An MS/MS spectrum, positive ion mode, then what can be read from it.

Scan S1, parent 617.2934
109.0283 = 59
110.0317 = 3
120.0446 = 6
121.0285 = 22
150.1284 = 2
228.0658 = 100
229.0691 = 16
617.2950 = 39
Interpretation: Likely Cc1occc1C(=O)Nc1ccc(C(=O)N2CCC(F)(F)C(=CC(=O)N3CCC(N4CCCCC4)CC3)c3ccccc32)cc1 (C35H38F2N4O4, [M+H]+).
Possible structures for C35H38F2N4O4 [M+H]+ (probability): Cc1occc1C(=O)Nc1ccc(C(=O)N2CCC(F)(F)C(=CC(=O)N3CCC(N4CCCCC4)CC3)c3ccccc32)cc1 (83%); something else (17%)
